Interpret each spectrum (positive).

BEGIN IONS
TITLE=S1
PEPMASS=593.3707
95.086 6 C7H11+
107.087 9 C8H11+
109.099 7
121.066 8 C8H9O+
121.101 6 C9H13+
123.083 6
145.103 10 C11H13+
147.119 8
149.133 7 C11H17+
161.098 15
171.119 7
173.099 13
173.131 8 C13H17+
180.103 9
185.134 8 C14H17+
191.106 7 C12H15O2+
193.196 12 C14H25+
213.130 10 C15H17O+
215.145 18
227.140 9
241.160 11 C17H21O+
255.171 9
257.226 8 C19H29+
269.190 17 C19H25O+
303.169 15
317.286 13 C22H37O+
343.168 8
363.301 12 C27H39+
381.319 83 C27H41O+
382.320 24
399.328 100 C27H43O2+ loss of C6H10O7
400.333 28
401.330 8
417.341 25
418.339 15
555.368 15
END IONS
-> C33H53O9+; most likely C33H52O9 as [M+H]+. No structure assigned. Estimated probability 0.72. RT = 6.3 min

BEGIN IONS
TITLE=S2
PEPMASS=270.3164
95.085 9
107.085 5
156.177 6
158.190 69 C10H24N+ loss of C8H16
159.190 5
171.117 5
203.124 6
270.316 100 C18H40N+ (precursor)
END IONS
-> Likely Dimethyldioctylammonium, CCCCCCCC[N+](C)(C)CCCCCCCC (C18H40N, [M]+). Class: Organonitrogen compounds. Estimated probability 0.81. RT = 6.4 min.
Chance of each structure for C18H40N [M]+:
Dimethyldioctylammonium, CCCCCCCC[N+](C)(C)CCCCCCCC 81%
something else 19%

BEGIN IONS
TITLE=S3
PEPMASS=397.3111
81.072 8
93.069 10 C7H9+
95.086 21 C7H11+
107.085 22 C8H11+
109.101 11 C8H13+
119.088 17
121.101 20 C9H13+
123.116 10 C9H15+
131.084 21 C10H11+
133.100 12 C10H13+
143.085 10 C11H11+
145.101 32 C11H13+
147.117 30 C11H15+
149.134 10 C11H17+
157.100 10 C12H13+
159.117 40 C12H15+
161.134 19 C12H17+
171.118 11 C13H15+
173.133 17 C13H17+
175.151 8
185.133 9 C14H17+
187.149 10 C14H19+
199.146 11 C15H19+ loss of C12H22O2
209.154 8 C13H21O2+ loss of C14H20
213.164 24 C16H21+ loss of C11H20O2
215.182 13
227.180 17 C17H23+ loss of C10H18O2
239.180 13 C18H23+ loss of C9H18O2
241.194 21 C18H25+ loss of C9H16O2
254.204 10
255.211 16 C19H27+ loss of C8H14O2
289.218 19 C19H29O2+ loss of C8H12
301.216 8 C20H29O2+ loss of C7H12
303.232 13 C20H31O2+ loss of C7H10
379.314 13
397.309 100 C27H41O2+ (precursor)
END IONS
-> C27H41O2+; most likely C27H44O4 as [M+H-2H2O]+. No structure assigned. Class: Steroids and steroid derivatives. Estimated probability 0.77. RT = 6.4 min

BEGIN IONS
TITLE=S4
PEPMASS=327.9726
81.069 5
97.992 7
105.070 8
107.084 10
113.963 6
114.998 13 C5HF2O+
116.990 7
124.088 7
135.118 9
142.005 36 C6H5ClNO+ loss of C3HClF6
144.001 18
145.103 10
147.117 7
161.129 6
162.974 5
178.974 9
179.979 11 C6H5Cl2FN+ loss of C3HF5O
239.156 6
248.155 6
264.984 36 C8H4ClF6O+ loss of CH2ClN
291.997 51 C9H5ClF6NO+ loss of HCl
293.002 18
293.178 15
293.991 17
295.001 16
308.295 14
311.191 15
312.329 7
327.971 100 C9H6Cl2F6NO+ (precursor)
END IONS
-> Best ion formula, uncertain: C9H6Cl2F6NO+. Estimated probability 0.53. RT = 6.7 min.
Chance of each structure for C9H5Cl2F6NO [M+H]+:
2,5-dichloro-4-(1,1,2,3,3,3-hexafluoropropoxy)aniline, Nc1cc(Cl)c(OC(F)(F)C(F)C(F)(F)F)cc1Cl 44%
something else 56%

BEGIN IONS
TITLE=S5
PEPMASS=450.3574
69.068 10
81.068 10
85.028 18 C4H5O2+
95.086 25 C7H11+
107.086 9 C8H11+
109.101 12 C8H13+
123.115 18
125.061 6 C7H9O2+
135.117 7 C10H15+
137.131 19
144.100 15
145.099 8
147.119 9
159.118 8 C12H15+
161.133 8 C12H17+
165.127 7 C11H17O+
173.132 11 C13H17+
199.145 7
211.145 6
213.163 6 C16H21+
228.141 7
241.197 13 C18H25+
250.181 6 C15H24NO2+
255.212 6
272.135 6
297.223 6
379.298 7 C27H39O+ loss of H9NO3
380.305 8
393.242 7
397.310 52 C27H41O2+ loss of 2 H2O + NH3
398.313 16
415.316 11
450.357 100 C27H48NO4+ (precursor)
END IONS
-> Ion formula C27H48NO4+; adduct and structure open. A better scan would help confirm this. Estimated probability 0.96. RT = 6.8 min

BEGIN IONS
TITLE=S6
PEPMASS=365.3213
105.069 6 C8H9+
129.070 10 C10H9+
143.086 17 C11H11+
145.101 8 C11H13+
155.085 24 C12H11+
157.100 7 C12H13+
159.115 6 C12H15+
169.102 51 C13H13+ loss of C14H28
170.109 52
171.116 38 C13H15+ loss of C14H26
172.119 8
181.099 8
182.107 6
183.115 15 C14H15+ loss of C13H26
184.124 16
185.131 11 C14H17+ loss of C13H24
196.124 32
197.133 17 C15H17+ loss of C12H24
210.138 15
211.148 100 C16H19+ loss of C11H22
212.151 12
223.148 9 C17H19+ loss of C10H22
237.164 30 C18H21+ loss of C9H20
252.187 32
253.193 27 C19H25+ loss of C8H16
254.200 5
257.227 7 C19H29+ loss of C8H12
283.243 74 C21H31+ loss of C6H10
284.245 13
295.241 12 C22H31+ loss of C5H10
297.260 37 C22H33+ loss of C5H8
298.263 8
309.258 32 C23H33+ loss of C4H8
310.263 13
323.274 7 C24H35+ loss of C3H6
365.321 34 C27H41+ (precursor)
END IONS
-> Best ion formula, uncertain: C27H41+. Estimated probability 0.75. RT = 6.9 min.
Chance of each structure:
Cc1cc2c(c3c1C(C(C)CCCC(C)C)CC3)CCC1CC(O)CCC21C as [M+H-H2O]+ 9%
Cc1c2c(cc3c1CCC1(C)C3CCC1C(C)CCCC(C)C)C=CCC2 as [M+H]+ 5%
something else 86%

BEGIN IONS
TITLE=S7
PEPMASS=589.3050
161.131 5 C12H17+
180.102 34 C10H14NO2+
181.104 6
223.094 5 C7H15N2O6+
297.123 9 C17H17N2O3+
299.139 100 C17H19N2O3+
300.141 23
303.172 20
304.171 6 C21H22NO+
343.169 5 C24H23O2+
464.219 10
465.224 9 C28H33O6+ loss of C5H8N4
473.285 5
491.304 5 C29H39N4O3+ loss of C4H2O3
END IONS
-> [M+H]+ of C33H40N4O6; a weak lead is C=CC1=C(C)C(Cc2[nH]c(Cc3[nH]c(C=C4NC(=O)C(C)=C4CC)c(C)c3CCC(=O)O)c(CCC(=O)O)c2C)NC1=O or something close to it. Class: Tetrapyrroles and derivatives. Estimated probability 0.51. RT = 6.9 min

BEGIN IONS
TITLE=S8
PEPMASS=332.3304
91.055 88 C7H7+
92.057 8
119.085 4 C9H11+
240.269 87 C16H34N+ loss of C7H8
241.270 12
305.174 4
332.331 100 C23H42N+ (precursor)
END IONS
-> [M]+ of C23H42N; probably Benzyl-dimethyl-tetradecylammonium, CCCCCCCCCCCCCC[N+](C)(C)Cc1ccccc1 or a near isomer. Class: Benzene and substituted derivatives. A better scan would help confirm this. Estimated probability 0.90. RT = 7.2 min.
Chance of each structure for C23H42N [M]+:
Benzyl-dimethyl-tetradecylammonium, CCCCCCCCCCCCCC[N+](C)(C)Cc1ccccc1 90%
something else 10%

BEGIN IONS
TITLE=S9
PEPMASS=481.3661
95.085 17
107.086 10 C8H11+
109.102 16 C8H13+
119.084 16
121.102 10 C9H13+
123.116 12
133.101 18 C10H13+
135.117 33 C10H15+
139.110 14 C7H16NaO+
147.115 12
149.133 21 C11H17+
159.117 13 C12H15+
161.133 28 C12H17+
163.148 41 C12H19+
165.092 15 C10H13O2+
173.134 15 C13H17+
175.148 24 C13H19+
177.165 21 C13H21+
189.164 21 C14H21+
191.181 12 C14H23+
203.179 33
207.175 10 C14H23O+
215.179 23
216.184 10
217.196 21 C16H25+
221.190 23
229.196 29 C17H25+
233.188 12
247.207 28 C17H27O+
275.236 10
405.353 10
423.362 47
424.365 18
441.371 22
442.377 12
481.365 100 C30H50NaO3+ (precursor)
END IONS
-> C30H50NaO3+; most likely C30H50O3 as [M+Na]+. No structure assigned. Estimated probability 0.86. RT = 7.5 min

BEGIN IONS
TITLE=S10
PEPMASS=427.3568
83.086 3
97.101 4
135.079 5
137.095 9 C9H13O+
145.100 4
149.097 11 C10H13O+
163.075 8 C10H11O2+
163.114 4
165.090 100 C10H13O2+
166.094 8
175.115 13
176.081 4
176.119 5
177.092 10 C11H13O2+
187.109 5
189.089 4
191.108 10 C12H15O2+
202.099 4
203.108 12 C13H15O2+
205.125 12
217.123 4
224.099 3
END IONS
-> C29H47O2+; most likely C29H46O2 as [M+H]+. No structure assigned. Class: Prenol lipids. A better scan would help confirm this. Estimated probability 0.70. RT = 8.5 min.
Chance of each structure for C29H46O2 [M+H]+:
CC(C)=CCCC(C)=CCCC(C)CCCC1(C)CCc2c(C)c(O)c(C)c(C)c2O1 30%
CC(C)=CCCC(C)=CCCC(C)=CCCC(C)CCc1c(C)c(O)c(C)c(C)c1O 5%
something else 65%

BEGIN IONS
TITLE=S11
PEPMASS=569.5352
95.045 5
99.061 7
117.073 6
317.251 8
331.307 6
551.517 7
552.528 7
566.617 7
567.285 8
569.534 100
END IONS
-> Best ion formula, uncertain: C39H69O2+. A better scan would help confirm this. RT = 8.6 min

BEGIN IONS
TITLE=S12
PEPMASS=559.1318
73.047 4
123.040 6 C2H7N2O4+
184.886 5
223.064 7
281.051 4
283.047 6
285.012 4
286.006 4
559.132 100 C25H27N4O7S2+ (precursor)
END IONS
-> Best ion formula, uncertain: C25H27N4O7S2+. A better scan would help confirm this. Estimated probability 0.75. RT = 8.6 min

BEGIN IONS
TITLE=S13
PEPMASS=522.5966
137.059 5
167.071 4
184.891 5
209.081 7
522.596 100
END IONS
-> Best ion formula, uncertain: C36H76N+. RT = 9.3 min

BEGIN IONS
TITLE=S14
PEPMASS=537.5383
184.891 8
209.080 6
281.296 14 C18H37N2+
282.280 100 C18H36NO+
283.285 18
299.312 17
363.787 9
408.787 6
426.805 8
537.538 6 C34H69N2O2+ (precursor)
END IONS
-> [M+H]+ of C34H68N2O2; a weak lead is N-[2-(hexadecanoylamino)ethyl]hexadecanamide, CCCCCCCCCCCCCCCC(=O)NCCNC(=O)CCCCCCCCCCCCCCC or something close to it. Class: Fatty Acyls. Estimated probability 0.64. RT = 9.6 min.
Chance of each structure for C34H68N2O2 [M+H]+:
N-[2-(hexadecanoylamino)ethyl]hexadecanamide, CCCCCCCCCCCCCCCC(=O)NCCNC(=O)CCCCCCCCCCCCCCC 64%
something else 36%

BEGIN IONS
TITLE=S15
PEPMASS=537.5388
80.949 7
123.042 8
184.886 6
223.091 4
254.249 4
267.121 4
280.865 4
281.133 4
281.294 16 C18H37N2+
282.280 100 C18H36NO+
283.285 16
284.290 4
299.306 13 C18H39N2O+
318.790 13
363.794 9
364.785 5
381.800 5
408.781 7
426.801 8
453.799 4
END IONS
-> [M+H]+ of C34H68N2O2; a weak lead is N-[2-(hexadecanoylamino)ethyl]hexadecanamide, CCCCCCCCCCCCCCCC(=O)NCCNC(=O)CCCCCCCCCCCCCCC or something close to it. Class: Fatty Acyls. Estimated probability 0.63. RT = 10.1 min.
Chance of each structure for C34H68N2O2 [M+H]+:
N-[2-(hexadecanoylamino)ethyl]hexadecanamide, CCCCCCCCCCCCCCCC(=O)NCCNC(=O)CCCCCCCCCCCCCCC 63%
something else 37%

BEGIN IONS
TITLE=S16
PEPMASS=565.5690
93.071 2
137.057 3
184.894 3
191.070 3
209.078 3
221.080 3
281.295 15 C18H37N2+
282.280 76 C18H36NO+
283.284 21
299.304 22 C18H39N2O+
308.156 2
309.327 18 C20H41N2+
310.312 100 C20H40NO+
311.312 17
312.316 3
327.334 18 C20H43N2O+
328.343 8
563.372 8
565.565 8 C36H73N2O2+ (precursor)
END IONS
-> [M+H]+ of C36H72N2O2; probably N-[2-(hexadecanoylamino)ethyl]octadecanamide, CCCCCCCCCCCCCCCCCC(=O)NCCNC(=O)CCCCCCCCCCCCCCC or a near isomer. Class: Fatty Acyls. Estimated probability 0.73. RT = 10.1 min.
Chance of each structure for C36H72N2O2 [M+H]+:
N-[2-(hexadecanoylamino)ethyl]octadecanamide, CCCCCCCCCCCCCCCCCC(=O)NCCNC(=O)CCCCCCCCCCCCCCC 73%
something else 27%

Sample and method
Source: Acinonyx jubatus
Mass spectrometer: maXis
This injection: material: feces; treatment: original diet (Special Beef); method: C18 positive ESI maXis; health: healthy
Study: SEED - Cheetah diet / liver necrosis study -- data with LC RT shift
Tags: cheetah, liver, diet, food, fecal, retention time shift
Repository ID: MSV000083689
